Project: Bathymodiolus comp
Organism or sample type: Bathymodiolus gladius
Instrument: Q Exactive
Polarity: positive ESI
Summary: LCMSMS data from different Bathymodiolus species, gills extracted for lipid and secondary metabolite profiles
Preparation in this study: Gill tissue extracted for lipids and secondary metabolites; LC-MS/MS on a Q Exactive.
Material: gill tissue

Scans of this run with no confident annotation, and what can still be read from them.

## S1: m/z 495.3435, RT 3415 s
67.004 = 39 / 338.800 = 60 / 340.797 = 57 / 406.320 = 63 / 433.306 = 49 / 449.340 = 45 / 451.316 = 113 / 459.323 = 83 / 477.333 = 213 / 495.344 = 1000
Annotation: Likely formula C30H48O4 ([M+Na]+, ion C30H48NaO4+).

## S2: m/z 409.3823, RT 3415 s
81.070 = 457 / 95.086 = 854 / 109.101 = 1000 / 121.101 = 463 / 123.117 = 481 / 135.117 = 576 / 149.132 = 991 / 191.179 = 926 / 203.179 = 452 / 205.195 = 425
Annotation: By mass alone: 149.132 C11H17+, 135.117 C10H15+, 123.117 C9H15+, 121.101 C9H13+, 109.101 C8H13+, 95.086 C7H11+, 81.070 C6H9+. No formula scored well. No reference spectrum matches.

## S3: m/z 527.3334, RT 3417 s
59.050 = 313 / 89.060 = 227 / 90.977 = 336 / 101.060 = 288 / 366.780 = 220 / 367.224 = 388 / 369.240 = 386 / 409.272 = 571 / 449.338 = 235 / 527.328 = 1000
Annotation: By mass alone: 101.060 C5H9O2+, 89.060 C4H9O2+. Formula candidates: C27H47N2O8+ 0.08. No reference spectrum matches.

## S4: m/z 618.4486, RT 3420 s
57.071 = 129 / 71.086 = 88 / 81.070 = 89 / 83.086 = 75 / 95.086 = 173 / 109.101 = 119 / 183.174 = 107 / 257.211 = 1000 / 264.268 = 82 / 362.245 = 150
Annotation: The ion is C33H65NO7P+.

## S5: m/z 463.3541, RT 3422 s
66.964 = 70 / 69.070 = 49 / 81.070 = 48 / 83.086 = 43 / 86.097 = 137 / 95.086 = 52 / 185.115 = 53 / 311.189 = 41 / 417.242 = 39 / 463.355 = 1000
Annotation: By mass alone: 95.086 C7H11+, 86.097 C5H12N+, 83.086 C6H11+, 81.070 C6H9+, 69.070 C5H9+. No formula scored well. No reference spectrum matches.

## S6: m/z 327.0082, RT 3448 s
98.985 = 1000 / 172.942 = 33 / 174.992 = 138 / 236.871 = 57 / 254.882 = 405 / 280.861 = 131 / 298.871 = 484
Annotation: Ion formula probably C9H19Cl3O4P+. Class: Organic phosphoric acids and derivatives.
Structure candidates for C9H18Cl3O4P [M+H]+, most likely first: Tris(1-chloro-2-propyl)phosphate, CC(CCl)OP(=O)(OC(C)CCl)OC(C)CCl 22% | something else 78%

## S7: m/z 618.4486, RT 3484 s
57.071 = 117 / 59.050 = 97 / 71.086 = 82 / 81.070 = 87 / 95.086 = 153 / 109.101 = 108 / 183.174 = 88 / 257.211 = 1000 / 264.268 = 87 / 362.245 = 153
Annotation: The ion is C33H65NO7P+.

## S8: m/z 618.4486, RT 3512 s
57.071 = 147 "C4H9+" / 59.050 = 126 "C3H7O+" / 71.086 = 99 "C5H11+" / 81.070 = 91 "C6H9+" / 85.102 = 102 "C6H13+" / 95.086 = 166 "C7H11+" / 109.101 = 130 "C8H13+" / 183.174 = 116 "C12H23O+" / 257.211 = 1000 "C15H29O3+" / 362.246 = 145 "C18H37NO4P+"
Annotation: A weak lead: PE O-28:2, C33H64NO7P, [M+H]+.
